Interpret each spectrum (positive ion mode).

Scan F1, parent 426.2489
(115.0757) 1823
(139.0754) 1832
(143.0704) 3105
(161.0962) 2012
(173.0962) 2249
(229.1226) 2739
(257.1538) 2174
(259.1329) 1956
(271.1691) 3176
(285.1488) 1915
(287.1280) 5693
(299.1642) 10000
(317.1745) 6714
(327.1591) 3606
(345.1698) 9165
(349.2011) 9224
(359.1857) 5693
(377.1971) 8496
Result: Ion C22H36NO7+, likely [M+NH4]+ of C22H32O7; structure open. Confidence 0.97. It comes off at 550 s.
Fragment ions: m/z 115.0757 C6H11O2+; m/z 139.0754 C8H11O2+; m/z 143.0704 C7H11O3+; m/z 161.0962 C11H13O+; m/z 173.0962 C12H13O+; m/z 229.1226 C15H17O2+; m/z 345.1698 C20H25O5+ (loss of C2H11NO2); m/z 349.2011 C20H29O5+ (loss of C2H7NO2); m/z 359.1857 C21H27O5+ (loss of CH9NO2); m/z 377.1971 C21H29O6+ (loss of CH7NO)

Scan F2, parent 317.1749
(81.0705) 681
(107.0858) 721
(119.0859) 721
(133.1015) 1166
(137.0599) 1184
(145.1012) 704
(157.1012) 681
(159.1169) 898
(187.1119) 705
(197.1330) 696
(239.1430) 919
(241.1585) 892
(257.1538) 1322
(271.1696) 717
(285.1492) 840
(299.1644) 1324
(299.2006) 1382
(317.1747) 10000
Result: Composition C19H25O4+; not identified further. Confidence 1.00. It comes off at 551 s.
Fragment ions: m/z 81.0705 C6H9+; m/z 107.0858 C8H11+; m/z 119.0859 C9H11+; m/z 137.0599 C8H9O2+; m/z 157.1012 C12H13+; m/z 159.1169 C12H15+; m/z 187.1119 C13H15O+; m/z 197.1330 C15H17+; m/z 239.1430 C17H19O+ (loss of C2H6O3); m/z 257.1538 C17H21O2+ (loss of C2H4O2); m/z 271.1696 C18H23O2+ (loss of CH2O2); m/z 285.1492 C18H21O3+ (loss of CH4O); m/z 299.1644 C19H23O3+ (loss of H2O); m/z 317.1747 C19H25O4+ precursor

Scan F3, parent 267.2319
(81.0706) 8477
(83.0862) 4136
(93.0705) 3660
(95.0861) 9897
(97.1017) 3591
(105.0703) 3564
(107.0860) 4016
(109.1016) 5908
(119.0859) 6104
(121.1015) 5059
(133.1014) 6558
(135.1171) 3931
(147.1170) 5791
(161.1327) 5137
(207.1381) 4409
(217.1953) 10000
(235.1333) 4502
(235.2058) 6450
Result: Tentatively the lipid FA 16:1;O methyl ester (C17H32O3, [M+H-H2O]+). Confidence 0.53. It comes off at 554 s.
Fragment ions: m/z 81.0706 C6H9+; m/z 83.0862 C6H11+; m/z 93.0705 C7H9+; m/z 95.0861 C7H11+; m/z 97.1017 C7H13+; m/z 105.0703 C8H9+; m/z 107.0860 C8H11+; m/z 109.1016 C8H13+; m/z 119.0859 C9H11+; m/z 121.1015 C9H13+; m/z 135.1171 C10H15+; m/z 217.1953 C16H25+ (loss of CH6O2); m/z 235.2058 C16H27O+ (loss of CH4O)

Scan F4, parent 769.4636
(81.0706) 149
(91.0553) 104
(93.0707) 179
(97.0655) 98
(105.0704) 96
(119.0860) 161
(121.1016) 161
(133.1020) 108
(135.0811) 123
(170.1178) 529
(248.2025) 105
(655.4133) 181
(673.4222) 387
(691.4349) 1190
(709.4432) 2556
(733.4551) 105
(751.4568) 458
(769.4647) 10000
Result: Neutral losses: H2O to 751.4568, C2H4O2 to 709.4432. Small ions: 170.1178 C9H16NO2+, 121.1016 C9H13+, 119.0860 C9H11+, 93.0707 C7H9+, 81.0706 C6H9+. It comes off at 554 s.

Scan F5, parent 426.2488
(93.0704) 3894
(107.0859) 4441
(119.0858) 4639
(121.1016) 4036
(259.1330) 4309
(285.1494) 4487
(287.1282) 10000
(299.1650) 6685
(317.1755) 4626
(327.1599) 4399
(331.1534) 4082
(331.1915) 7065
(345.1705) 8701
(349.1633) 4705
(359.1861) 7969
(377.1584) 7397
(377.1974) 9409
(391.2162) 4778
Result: Tentative composition C22H36NO7+. Confidence 0.62. It comes off at 556 s.
Fragment ions: m/z 93.0704 C7H9+; m/z 107.0859 C8H11+; m/z 119.0858 C9H11+; m/z 121.1016 C9H13+; m/z 299.1650 C19H23O3+; m/z 317.1755 C19H25O4+; m/z 327.1599 C20H23O4+ (loss of C2H13NO3); m/z 331.1915 C20H27O4+ (loss of C2H9NO3); m/z 345.1705 C20H25O5+ (loss of C2H11NO2); m/z 359.1861 C21H27O5+ (loss of CH9NO2); m/z 377.1974 C21H29O6+ (loss of CH7NO)

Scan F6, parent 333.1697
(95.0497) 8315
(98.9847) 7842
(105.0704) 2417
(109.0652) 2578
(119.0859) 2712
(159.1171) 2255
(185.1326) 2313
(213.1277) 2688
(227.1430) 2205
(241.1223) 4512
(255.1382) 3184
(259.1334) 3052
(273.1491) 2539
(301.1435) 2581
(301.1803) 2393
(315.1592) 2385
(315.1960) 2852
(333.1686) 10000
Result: Neutral losses: H2O to 315.1592, CH4O to 301.1435, C2H4O2 to 273.1491. Small ions: 159.1171 C12H15+, 119.0859 C9H11+, 109.0652 C7H9O+, 105.0704 C8H9+, 95.0497 C6H7O+. It comes off at 557 s.

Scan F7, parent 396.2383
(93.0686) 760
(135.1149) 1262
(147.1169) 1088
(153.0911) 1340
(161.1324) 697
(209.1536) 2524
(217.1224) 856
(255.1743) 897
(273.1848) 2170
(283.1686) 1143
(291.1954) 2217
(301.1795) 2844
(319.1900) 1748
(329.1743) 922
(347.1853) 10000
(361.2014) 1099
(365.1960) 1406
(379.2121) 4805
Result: Ion C21H34NO6+, likely [M+NH4]+ of C21H30O6; structure open. It comes off at 558 s.

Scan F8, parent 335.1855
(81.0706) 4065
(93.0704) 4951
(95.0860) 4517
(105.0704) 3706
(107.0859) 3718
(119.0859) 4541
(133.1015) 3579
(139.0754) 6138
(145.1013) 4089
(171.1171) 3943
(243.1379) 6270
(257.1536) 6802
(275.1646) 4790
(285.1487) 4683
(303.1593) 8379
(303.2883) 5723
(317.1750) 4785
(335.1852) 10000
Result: Composition C19H27O5+; not identified further. This scan alone may not settle the call. Confidence 0.98. It comes off at 559 s.
Fragment ions: m/z 81.0706 C6H9+; m/z 93.0704 C7H9+; m/z 95.0860 C7H11+; m/z 105.0704 C8H9+; m/z 107.0859 C8H11+; m/z 119.0859 C9H11+; m/z 139.0754 C8H11O2+; m/z 171.1171 C13H15+; m/z 243.1379 C16H19O2+ (loss of C3H8O3); m/z 257.1536 C17H21O2+ (loss of C2H6O3); m/z 275.1646 C17H23O3+ (loss of C2H4O2); m/z 285.1487 C18H21O3+ (loss of CH6O2); m/z 303.1593 C18H23O4+ (loss of CH4O); m/z 317.1750 C19H25O4+ (loss of H2O); m/z 335.1852 C19H27O5+ precursor

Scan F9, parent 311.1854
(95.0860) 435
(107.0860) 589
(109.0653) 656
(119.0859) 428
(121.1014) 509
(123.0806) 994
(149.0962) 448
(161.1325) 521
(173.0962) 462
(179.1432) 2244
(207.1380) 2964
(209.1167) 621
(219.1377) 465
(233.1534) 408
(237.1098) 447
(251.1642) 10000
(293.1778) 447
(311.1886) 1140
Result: Ion C17H27O5+, likely [M+H]+ of C17H26O5; structure open. Confidence 0.76. It comes off at 559 s.
Fragment ions: m/z 95.0860 C7H11+; m/z 107.0860 C8H11+; m/z 109.0653 C7H9O+; m/z 119.0859 C9H11+; m/z 121.1014 C9H13+; m/z 123.0806 C8H11O+; m/z 149.0962 C10H13O+; m/z 161.1325 C12H17+; m/z 179.1432 C12H19O+; m/z 207.1380 C13H19O2+; m/z 251.1642 C15H23O3+ (loss of C2H4O2); m/z 311.1886 C17H27O5+ precursor

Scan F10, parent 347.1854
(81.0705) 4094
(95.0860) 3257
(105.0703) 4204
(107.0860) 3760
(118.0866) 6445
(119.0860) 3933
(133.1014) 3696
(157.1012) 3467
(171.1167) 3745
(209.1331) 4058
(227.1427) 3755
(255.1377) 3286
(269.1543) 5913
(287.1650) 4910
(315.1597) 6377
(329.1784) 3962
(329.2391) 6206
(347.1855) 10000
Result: Composition C20H27O5+; not identified further. Confidence 1.00. It comes off at 560 s.
Fragment ions: m/z 81.0705 C6H9+; m/z 95.0860 C7H11+; m/z 105.0703 C8H9+; m/z 107.0860 C8H11+; m/z 119.0860 C9H11+; m/z 157.1012 C12H13+; m/z 171.1167 C13H15+; m/z 209.1331 C16H17+; m/z 269.1543 C18H21O2+ (loss of C2H6O3); m/z 287.1650 C18H23O3+ (loss of C2H4O2); m/z 315.1597 C19H23O4+ (loss of CH4O); m/z 347.1855 C20H27O5+ precursor

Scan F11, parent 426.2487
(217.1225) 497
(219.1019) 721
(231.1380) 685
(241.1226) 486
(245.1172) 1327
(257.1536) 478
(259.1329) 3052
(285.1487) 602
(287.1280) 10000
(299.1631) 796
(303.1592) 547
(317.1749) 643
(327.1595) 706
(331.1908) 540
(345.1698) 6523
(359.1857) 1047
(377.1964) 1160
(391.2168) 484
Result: Ion C22H36NO7+, likely [M+NH4]+ of C22H32O7; structure open. Much of the strong signal is not assigned to this ion. It comes off at 562 s.

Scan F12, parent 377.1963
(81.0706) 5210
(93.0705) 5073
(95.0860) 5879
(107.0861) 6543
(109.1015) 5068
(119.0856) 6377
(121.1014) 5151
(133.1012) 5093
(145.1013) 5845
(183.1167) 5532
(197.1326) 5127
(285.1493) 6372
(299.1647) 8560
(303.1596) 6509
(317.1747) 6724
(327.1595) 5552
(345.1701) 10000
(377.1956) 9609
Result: Ion C21H29O6+, likely [M+H]+ of C21H28O6; structure open. Likely class: Prenol lipids. Confidence 0.86. It comes off at 581 s.
Fragment ions: m/z 81.0706 C6H9+; m/z 93.0705 C7H9+; m/z 95.0860 C7H11+; m/z 107.0861 C8H11+; m/z 109.1015 C8H13+; m/z 119.0856 C9H11+; m/z 121.1014 C9H13+; m/z 183.1167 C14H15+; m/z 197.1326 C15H17+; m/z 285.1493 C18H21O3+ (loss of C3H8O3); m/z 299.1647 C19H23O3+ (loss of C2H6O3); m/z 303.1596 C18H23O4+ (loss of C3H6O2); m/z 327.1595 C20H23O4+ (loss of CH6O2); m/z 345.1701 C20H25O5+ (loss of CH4O); m/z 377.1956 C21H29O6+ precursor

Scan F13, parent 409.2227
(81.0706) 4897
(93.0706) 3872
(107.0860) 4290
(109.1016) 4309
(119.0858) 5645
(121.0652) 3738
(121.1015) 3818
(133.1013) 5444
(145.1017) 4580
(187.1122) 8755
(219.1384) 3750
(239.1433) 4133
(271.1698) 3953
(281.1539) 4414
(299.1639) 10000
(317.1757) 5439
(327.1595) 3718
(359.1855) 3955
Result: Ion C22H33O7+, likely [M+H]+ of C22H32O7; structure open. Confidence 0.93. It comes off at 581 s.
Fragment ions: m/z 81.0706 C6H9+; m/z 93.0706 C7H9+; m/z 107.0860 C8H11+; m/z 109.1016 C8H13+; m/z 119.0858 C9H11+; m/z 121.0652 C8H9O+; m/z 121.1015 C9H13+; m/z 187.1122 C13H15O+; m/z 219.1384 C14H19O2+; m/z 271.1698 C18H23O2+; m/z 281.1539 C19H21O2+; m/z 317.1757 C19H25O4+ (loss of C3H8O3); m/z 327.1595 C20H23O4+ (loss of C2H10O3); m/z 359.1855 C21H27O5+ (loss of CH6O2)

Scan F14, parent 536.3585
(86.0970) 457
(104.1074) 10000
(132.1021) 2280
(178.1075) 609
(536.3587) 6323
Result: Tentative composition C30H50NO7+. This scan alone may not settle the call. Confidence 0.90. It comes off at 587 s.
Fragment ions: m/z 86.0970 C5H12N+; m/z 104.1074 C5H14NO+; m/z 132.1021 C6H14NO2+; m/z 178.1075 C7H16NO4+; m/z 536.3587 C30H50NO7+ precursor

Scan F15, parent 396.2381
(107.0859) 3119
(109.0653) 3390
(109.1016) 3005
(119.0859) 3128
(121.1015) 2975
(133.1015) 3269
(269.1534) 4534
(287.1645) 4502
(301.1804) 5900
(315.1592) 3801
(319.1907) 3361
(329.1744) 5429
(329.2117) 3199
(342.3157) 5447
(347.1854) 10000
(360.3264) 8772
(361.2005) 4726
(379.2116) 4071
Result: Ion C21H34NO6+, likely [M+NH4]+ of C21H30O6; structure open. Confidence 0.99. It comes off at 592 s.
Fragment ions: m/z 107.0859 C8H11+; m/z 109.0653 C7H9O+; m/z 109.1016 C8H13+; m/z 119.0859 C9H11+; m/z 121.1015 C9H13+; m/z 287.1645 C18H23O3+; m/z 301.1804 C19H25O3+ (loss of C2H9NO3); m/z 315.1592 C19H23O4+ (loss of C2H11NO2); m/z 319.1907 C19H27O4+ (loss of C2H7NO2)
Possible structures for C21H30O6 [M+NH4]+ (probability): Javanicin A, COC1=CCC2CC3OC(=O)CC4C(C)C(OC)C(O)C(C2(C)C1=O)C34C (6%); COC(=O)C1C2C(C)(C(=O)OC)CCCC2(C)C2CCC3(C)CC12OC3=O (4%); none of these (90%)

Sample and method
Source given for the study: environmental samples
Mass spectrometer: Q Exactive
Study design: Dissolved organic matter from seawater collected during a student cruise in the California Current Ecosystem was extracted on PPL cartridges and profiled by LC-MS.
Extract: solid-phase extraction, PPL cartridge
Setting: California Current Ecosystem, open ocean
Material: seawater dissolved organic matter
Data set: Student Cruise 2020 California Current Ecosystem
Keywords: DOM, Ocean, CCE
